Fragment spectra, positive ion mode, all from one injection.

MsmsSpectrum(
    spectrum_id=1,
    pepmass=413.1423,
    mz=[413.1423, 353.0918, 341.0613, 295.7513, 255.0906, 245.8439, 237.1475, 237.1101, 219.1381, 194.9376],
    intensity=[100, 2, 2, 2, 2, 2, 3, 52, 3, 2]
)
Likely formula C17H26O10 ([M+Na]+, ion C17H26NaO10+). Another ion of the same compound would help confirm this. (p = 0.83). Energy setting: 15.
Peak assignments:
m/z 219.1381 C14H19O2+
m/z 237.1101 C11H18NaO4+
m/z 413.1423 C17H26NaO10+ (precursor)

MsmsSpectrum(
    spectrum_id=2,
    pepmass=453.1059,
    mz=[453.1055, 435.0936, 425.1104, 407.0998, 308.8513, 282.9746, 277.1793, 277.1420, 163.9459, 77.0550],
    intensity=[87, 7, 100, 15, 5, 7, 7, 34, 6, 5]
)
Neutral losses: CO to 425.1104, CH2O2 to 407.0998. Energy setting: 25.

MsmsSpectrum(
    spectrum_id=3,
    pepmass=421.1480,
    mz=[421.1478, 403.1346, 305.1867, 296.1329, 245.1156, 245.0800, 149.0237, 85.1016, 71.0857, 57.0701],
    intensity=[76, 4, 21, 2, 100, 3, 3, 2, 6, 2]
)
Composition C19H26NaO9+; not identified further. A better scan would help confirm this. (p = 0.93). Energy setting: 15.
Peak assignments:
m/z 71.0857 C5H11+
m/z 245.1156 C13H18NaO3+
m/z 421.1478 C19H26NaO9+ (precursor)

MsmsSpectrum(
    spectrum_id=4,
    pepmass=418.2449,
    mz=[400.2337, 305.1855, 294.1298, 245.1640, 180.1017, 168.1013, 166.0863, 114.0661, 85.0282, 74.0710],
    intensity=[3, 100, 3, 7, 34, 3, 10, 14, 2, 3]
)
Tentative composition C21H32N5O4+. (p = 0.74). Energy setting: 25.
Peak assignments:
m/z 114.0661 C4H8N3O+
m/z 166.0863 C9H12NO2+
m/z 180.1017 C10H14NO2+

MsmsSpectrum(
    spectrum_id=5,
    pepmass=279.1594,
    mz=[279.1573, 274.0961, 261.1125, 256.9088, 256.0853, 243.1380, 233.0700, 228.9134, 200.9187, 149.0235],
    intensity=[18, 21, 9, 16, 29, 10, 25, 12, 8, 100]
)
Likely formula C16H22O4 ([M+H]+, ion C16H23O4+). Energy setting: 20.

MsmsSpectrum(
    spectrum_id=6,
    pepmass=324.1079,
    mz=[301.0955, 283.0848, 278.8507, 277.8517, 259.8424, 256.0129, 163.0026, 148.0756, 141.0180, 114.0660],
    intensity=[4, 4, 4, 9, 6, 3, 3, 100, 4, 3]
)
Likely formula C15H17NO7 ([M+H]+, ion C15H18NO7+). Class: Organooxygen compounds. A better scan would help confirm this. (p = 0.92). Energy setting: 25.
Peak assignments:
m/z 141.0180 C6H5O4+
m/z 148.0756 C9H10NO+

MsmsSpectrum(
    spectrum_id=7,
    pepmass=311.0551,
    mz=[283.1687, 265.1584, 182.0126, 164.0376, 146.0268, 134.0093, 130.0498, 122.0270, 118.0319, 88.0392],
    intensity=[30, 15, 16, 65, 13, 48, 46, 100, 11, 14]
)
[M+H]+ of C10H18N2O3S3; best candidate, uncertain: CSCCCNC(=S)SCC(NC(C)=O)C(=O)O. (p = 0.61). Energy setting: 20.
Candidates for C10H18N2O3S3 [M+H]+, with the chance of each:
CSCCCNC(=S)SCC(NC(C)=O)C(=O)O, p=61%
something else, p=39%
Peak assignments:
m/z 88.0392 C3H6NO2+
m/z 118.0319 C4H8NOS+
m/z 122.0270 C3H8NO2S+
m/z 130.0498 C5H8NO3+
m/z 134.0093 C4H8NS2+
m/z 146.0268 C5H8NO2S+
m/z 164.0376 C5H10NO3S+
m/z 182.0126 C5H12NS3+

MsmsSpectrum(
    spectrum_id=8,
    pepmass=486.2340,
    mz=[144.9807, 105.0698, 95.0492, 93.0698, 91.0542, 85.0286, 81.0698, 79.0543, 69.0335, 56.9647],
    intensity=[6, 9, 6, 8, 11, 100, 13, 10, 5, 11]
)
Tentative composition C23H36NO10+. (p = 0.87). Energy setting: 80.
Peak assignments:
m/z 69.0335 C4H5O+
m/z 79.0543 C6H7+
m/z 81.0698 C6H9+
m/z 85.0286 C4H5O2+
m/z 91.0542 C7H7+
m/z 93.0698 C7H9+
m/z 95.0492 C6H7O+
m/z 105.0698 C8H9+

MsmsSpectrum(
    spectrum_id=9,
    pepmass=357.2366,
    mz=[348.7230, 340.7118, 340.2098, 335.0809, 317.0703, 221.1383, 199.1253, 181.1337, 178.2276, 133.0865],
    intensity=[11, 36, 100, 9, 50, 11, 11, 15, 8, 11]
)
Neutral losses: NH3 to 340.2098. Low-mass fragments fit 133.0865 C6H13O3+. Energy setting: 10.

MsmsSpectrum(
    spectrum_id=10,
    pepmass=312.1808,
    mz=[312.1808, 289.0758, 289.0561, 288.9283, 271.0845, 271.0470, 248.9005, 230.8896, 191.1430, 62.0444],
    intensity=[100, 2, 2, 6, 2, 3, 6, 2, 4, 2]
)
Tentative composition C16H26NO5+. A better scan would help confirm this. Energy setting: 10.

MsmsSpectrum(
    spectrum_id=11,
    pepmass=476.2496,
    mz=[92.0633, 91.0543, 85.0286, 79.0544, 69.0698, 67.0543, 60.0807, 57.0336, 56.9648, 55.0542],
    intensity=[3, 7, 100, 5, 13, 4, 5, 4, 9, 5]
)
Tentative composition C22H38NO10+. A better scan would help confirm this. (p = 0.80). Energy setting: 80.
Peak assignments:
m/z 55.0542 C4H7+
m/z 60.0807 C3H10N+
m/z 69.0698 C5H9+
m/z 79.0544 C6H7+
m/z 85.0286 C4H5O2+
m/z 91.0543 C7H7+

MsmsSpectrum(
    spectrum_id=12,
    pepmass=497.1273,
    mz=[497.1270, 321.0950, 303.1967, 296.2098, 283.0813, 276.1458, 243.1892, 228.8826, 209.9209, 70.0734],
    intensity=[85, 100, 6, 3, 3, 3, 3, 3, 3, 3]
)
Tentative composition C20H26NaO13+. A better scan would help confirm this. (p = 0.79). Energy setting: 15.
Peak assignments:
m/z 321.0950 C14H18NaO7+
m/z 497.1270 C20H26NaO13+ (precursor)

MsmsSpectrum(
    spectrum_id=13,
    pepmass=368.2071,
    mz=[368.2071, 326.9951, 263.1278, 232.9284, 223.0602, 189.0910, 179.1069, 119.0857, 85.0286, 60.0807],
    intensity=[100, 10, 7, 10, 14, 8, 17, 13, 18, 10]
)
A weak lead: CAR 12:4;O2, C19H29NO6, [M+H]+. (p = 0.58). Energy setting: 25.
Peak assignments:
m/z 60.0807 C3H10N+
m/z 85.0286 C4H5O2+
m/z 119.0857 C9H11+
m/z 179.1069 C11H15O2+
m/z 189.0910 C12H13O2+
m/z 223.0602 C11H11O5+
m/z 263.1278 C15H19O4+
m/z 368.2071 C19H30NO6+ (precursor)

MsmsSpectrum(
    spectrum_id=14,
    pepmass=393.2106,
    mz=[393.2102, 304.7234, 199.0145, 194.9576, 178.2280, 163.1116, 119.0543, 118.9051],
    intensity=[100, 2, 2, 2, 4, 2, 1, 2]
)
Tentative composition C16H34NaO9+. Another ion of the same compound would help confirm this. Energy setting: 25.

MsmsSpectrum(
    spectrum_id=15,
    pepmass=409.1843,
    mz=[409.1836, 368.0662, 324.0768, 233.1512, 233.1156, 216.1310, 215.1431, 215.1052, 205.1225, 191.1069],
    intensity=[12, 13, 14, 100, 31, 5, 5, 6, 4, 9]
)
Likely formula C19H30O8 ([M+Na]+, ion C19H30NaO8+). (p = 0.89). Energy setting: 25.
Peak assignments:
m/z 191.1069 C12H15O2+
m/z 205.1225 C13H17O2+
m/z 215.1052 C12H16NaO2+
m/z 215.1431 C15H19O+
m/z 233.1156 C12H18NaO3+
m/z 233.1512 C13H22NaO2+
m/z 409.1836 C19H30NaO8+ (precursor)

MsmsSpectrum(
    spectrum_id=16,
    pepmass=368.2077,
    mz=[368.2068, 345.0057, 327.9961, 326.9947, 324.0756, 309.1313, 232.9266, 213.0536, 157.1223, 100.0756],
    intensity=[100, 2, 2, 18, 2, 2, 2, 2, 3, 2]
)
Composition C19H30NO6+; not identified further. A better scan would help confirm this. Energy setting: 15.

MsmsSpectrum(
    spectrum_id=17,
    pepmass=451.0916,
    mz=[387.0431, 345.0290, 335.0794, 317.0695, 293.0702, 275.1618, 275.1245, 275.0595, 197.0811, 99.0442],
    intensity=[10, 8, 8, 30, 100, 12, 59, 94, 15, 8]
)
Neutral losses: C6H8O6 to 275.0595. Low-mass fragments fit 99.0442 C5H7O2+. Energy setting: 20.

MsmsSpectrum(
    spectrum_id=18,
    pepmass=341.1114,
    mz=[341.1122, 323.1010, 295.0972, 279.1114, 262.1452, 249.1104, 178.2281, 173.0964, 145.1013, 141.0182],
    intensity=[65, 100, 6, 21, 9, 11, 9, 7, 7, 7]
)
Neutral losses: H2O to 323.1010. Candidate ion formulas, none certain: C16H18N2NaO5+ (58% of fragment height); C12H22ClN2O7+ (47% of fragment height). The first would be C16H18N2O5 as [M+Na]+. Under C16H18N2NaO5+: assigned ions: 323.1010 C16H16N2NaO4+, 279.1114 C15H16N2NaO2+, 173.0964 C12H13O+, 145.1013 C11H13+, 141.0182 C6H5O4+. Energy setting: 20.

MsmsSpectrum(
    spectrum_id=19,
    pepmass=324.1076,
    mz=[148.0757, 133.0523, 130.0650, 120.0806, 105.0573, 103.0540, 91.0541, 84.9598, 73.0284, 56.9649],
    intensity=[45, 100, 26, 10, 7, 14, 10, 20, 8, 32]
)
Likely formula C15H17NO7 ([M+H]+, ion C15H18NO7+). A better scan would help confirm this. (p = 0.91). Energy setting: 80.
Peak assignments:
m/z 73.0284 C3H5O2+
m/z 91.0541 C7H7+
m/z 103.0540 C8H7+
m/z 120.0806 C8H10N+
m/z 130.0650 C9H8N+
m/z 133.0523 C8H7NO+•
m/z 148.0757 C9H10NO+

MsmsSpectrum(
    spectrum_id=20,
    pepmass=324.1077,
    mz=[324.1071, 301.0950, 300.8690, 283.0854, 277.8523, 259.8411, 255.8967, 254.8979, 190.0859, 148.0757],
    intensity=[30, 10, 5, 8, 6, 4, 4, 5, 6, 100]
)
Likely formula C15H17NO7 ([M+H]+, ion C15H18NO7+). A better scan would help confirm this. (p = 0.92). Energy setting: 15.
Peak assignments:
m/z 148.0757 C9H10NO+
m/z 190.0859 C11H12NO2+
m/z 324.1071 C15H18NO7+ (precursor)

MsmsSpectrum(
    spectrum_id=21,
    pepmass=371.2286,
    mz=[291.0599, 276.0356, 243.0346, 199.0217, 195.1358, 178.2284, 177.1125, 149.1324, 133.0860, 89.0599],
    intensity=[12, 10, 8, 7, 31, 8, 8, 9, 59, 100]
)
Tentative composition C16H35O9+. A better scan would help confirm this. (p = 0.85). Energy setting: 25.
Peak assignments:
m/z 89.0599 C4H9O2+
m/z 133.0860 C6H13O3+
m/z 149.1324 C11H17+
m/z 177.1125 C8H17O4+

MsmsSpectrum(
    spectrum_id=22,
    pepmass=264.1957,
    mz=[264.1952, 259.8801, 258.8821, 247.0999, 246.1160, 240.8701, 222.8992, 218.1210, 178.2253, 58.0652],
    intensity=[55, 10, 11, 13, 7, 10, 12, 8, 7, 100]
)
[M+H]+ of C16H25NO2; a weak lead is Tramadol, COc1cccc(C2(O)CCCCC2CN(C)C)c1 or something close to it. A better scan would help confirm this. (p = 0.57). Energy setting: 15.
Candidates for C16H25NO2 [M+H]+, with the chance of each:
Tramadol, COc1cccc(C2(O)CCCCC2CN(C)C)c1, p=27%
Desvenlafaxine, CN(C)CC(c1ccc(O)cc1)C1(O)CCCCC1, p=9%
CC1CCCC(CN(C)C)C1(O)c1cccc(O)c1, p=3%
something else, p=61%
Peak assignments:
m/z 58.0652 C3H8N+
m/z 264.1952 C16H26NO2+ (precursor)

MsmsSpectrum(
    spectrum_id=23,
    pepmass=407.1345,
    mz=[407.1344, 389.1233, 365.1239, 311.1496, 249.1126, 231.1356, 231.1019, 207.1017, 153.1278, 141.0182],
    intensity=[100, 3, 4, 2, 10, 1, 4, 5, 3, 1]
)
Composition C20H23O9+; not identified further. A better scan would help confirm this. (p = 0.98). Energy setting: 10.
Peak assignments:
m/z 141.0182 C6H5O4+
m/z 153.1278 C10H17O+
m/z 207.1017 C12H15O3+
m/z 231.1019 C14H15O3+
m/z 249.1126 C14H17O4+
m/z 365.1239 C18H21O8+ (loss of C2H2O)
m/z 389.1233 C20H21O8+ (loss of H2O)
m/z 407.1344 C20H23O9+ (precursor)

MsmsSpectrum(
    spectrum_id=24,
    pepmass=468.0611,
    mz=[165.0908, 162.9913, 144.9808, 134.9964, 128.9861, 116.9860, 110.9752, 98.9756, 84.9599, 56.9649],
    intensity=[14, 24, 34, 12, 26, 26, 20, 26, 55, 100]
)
No confident match or formula. Energy setting: 80.

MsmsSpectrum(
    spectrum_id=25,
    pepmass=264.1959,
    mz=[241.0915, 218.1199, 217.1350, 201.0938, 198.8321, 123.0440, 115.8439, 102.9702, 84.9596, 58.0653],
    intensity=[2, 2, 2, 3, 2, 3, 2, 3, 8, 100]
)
Tentative composition C16H26NO2+. A better scan would help confirm this. (p = 0.88). Energy setting: 30.
Peak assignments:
m/z 58.0653 C3H8N+

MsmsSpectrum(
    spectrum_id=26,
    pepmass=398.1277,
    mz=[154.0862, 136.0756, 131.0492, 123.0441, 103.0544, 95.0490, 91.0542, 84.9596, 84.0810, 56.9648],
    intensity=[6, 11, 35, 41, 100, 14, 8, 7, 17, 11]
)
Tentative composition C18H24NO7S+. A better scan would help confirm this. (p = 0.71). Energy setting: 80.
Peak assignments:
m/z 84.0810 C5H10N+
m/z 91.0542 C7H7+
m/z 95.0490 C6H7O+
m/z 103.0544 C8H7+
m/z 123.0441 C7H7O2+
m/z 131.0492 C9H7O+
m/z 136.0756 C8H10NO+
m/z 154.0862 C8H12NO2+

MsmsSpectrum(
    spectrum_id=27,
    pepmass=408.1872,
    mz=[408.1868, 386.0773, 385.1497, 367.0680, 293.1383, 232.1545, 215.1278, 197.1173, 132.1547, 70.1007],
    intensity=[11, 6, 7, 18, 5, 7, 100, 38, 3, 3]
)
Likely formula C17H26O10 ([M+NH4]+, ion C17H30NO10+). A better scan would help confirm this. (p = 0.83). Energy setting: 10.
Peak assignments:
m/z 197.1173 C11H17O3+
m/z 215.1278 C11H19O4+
m/z 232.1545 C11H22NO4+
m/z 293.1383 C16H21O5+
m/z 408.1868 C17H30NO10+ (precursor)

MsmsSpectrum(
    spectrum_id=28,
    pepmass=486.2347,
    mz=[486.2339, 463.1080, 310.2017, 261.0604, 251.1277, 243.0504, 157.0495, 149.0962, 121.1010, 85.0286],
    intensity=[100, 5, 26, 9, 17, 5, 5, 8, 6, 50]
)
Tentative composition C23H36NO10+. A better scan would help confirm this. (p = 0.85). Energy setting: 25.
Peak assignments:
m/z 85.0286 C4H5O2+
m/z 121.1010 C9H13+
m/z 149.0962 C10H13O+
m/z 157.0495 C7H9O4+
m/z 243.0504 C10H11O7+
m/z 251.1277 C14H19O4+
m/z 261.0604 C10H13O8+
m/z 310.2017 C17H28NO4+
m/z 486.2339 C23H36NO10+ (precursor)

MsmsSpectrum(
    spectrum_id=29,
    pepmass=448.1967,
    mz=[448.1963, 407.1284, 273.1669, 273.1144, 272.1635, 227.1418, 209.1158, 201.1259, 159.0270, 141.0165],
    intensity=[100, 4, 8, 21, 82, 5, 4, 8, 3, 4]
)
Tentative composition C23H30NO8+. A better scan would help confirm this. Energy setting: 25.

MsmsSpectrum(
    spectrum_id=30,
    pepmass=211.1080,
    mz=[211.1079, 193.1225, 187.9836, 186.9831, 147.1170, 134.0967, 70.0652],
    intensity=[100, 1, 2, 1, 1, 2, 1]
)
Composition C10H15N2O3+; not identified further. A better scan would help confirm this. Energy setting: 10.

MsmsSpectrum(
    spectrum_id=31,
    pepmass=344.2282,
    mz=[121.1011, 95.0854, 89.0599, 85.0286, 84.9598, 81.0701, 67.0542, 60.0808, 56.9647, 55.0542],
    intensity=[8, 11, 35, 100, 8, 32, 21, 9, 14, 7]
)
[M+NH4]+ of C14H30O8; best candidate, uncertain: heptaethylene glycol, OCCOCCOCCOCCOCCOCCOCCO. A better scan would help confirm this. (p = 0.59). Energy setting: 60.
Candidates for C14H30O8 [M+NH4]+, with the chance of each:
heptaethylene glycol, OCCOCCOCCOCCOCCOCCOCCO, p=59%
something else, p=41%
Peak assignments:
m/z 55.0542 C4H7+
m/z 67.0542 C5H7+
m/z 81.0701 C6H9+
m/z 85.0286 C4H5O2+
m/z 89.0599 C4H9O2+
m/z 95.0854 C7H11+
m/z 121.1011 C9H13+

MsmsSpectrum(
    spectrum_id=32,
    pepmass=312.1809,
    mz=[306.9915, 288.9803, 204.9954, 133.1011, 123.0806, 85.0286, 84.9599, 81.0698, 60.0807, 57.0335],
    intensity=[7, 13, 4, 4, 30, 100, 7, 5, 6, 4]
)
Low-mass fragments fit 123.0806 C8H11O+, 85.0286 C4H5O2+, 60.0807 C3H10N+. Commonly read as 85.0286 (the acylcarnitine marker), though other structures fit. Candidate ion formulas, none certain: C16H26NO5+ (62% of fragment height). Energy setting: 50.

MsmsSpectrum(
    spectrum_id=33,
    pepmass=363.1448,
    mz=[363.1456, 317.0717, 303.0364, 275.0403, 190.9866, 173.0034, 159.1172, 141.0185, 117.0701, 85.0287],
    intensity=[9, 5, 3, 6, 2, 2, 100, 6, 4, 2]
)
Composition C19H23O7+; not identified further. A better scan would help confirm this. (p = 0.97). Energy setting: 25.
Peak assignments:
m/z 141.0185 C6H5O4+
m/z 159.1172 C12H15+
m/z 363.1456 C19H23O7+ (precursor)

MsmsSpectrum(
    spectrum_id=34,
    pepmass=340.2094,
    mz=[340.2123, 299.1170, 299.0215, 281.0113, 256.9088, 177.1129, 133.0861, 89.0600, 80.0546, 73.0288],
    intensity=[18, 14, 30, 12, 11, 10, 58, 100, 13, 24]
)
A weak lead: CAR 9:0;O, C16H31NO5, [M+Na]+. Another ion of the same compound would help confirm this. (p = 0.74). Energy setting: 25.
Peak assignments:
m/z 73.0288 C3H5O2+
m/z 89.0600 C4H9O2+
m/z 133.0861 C6H13O3+
m/z 177.1129 C8H17O4+
m/z 340.2123 C16H31NNaO5+ (precursor)

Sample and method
Source given for the study: Homo sapiens
Study: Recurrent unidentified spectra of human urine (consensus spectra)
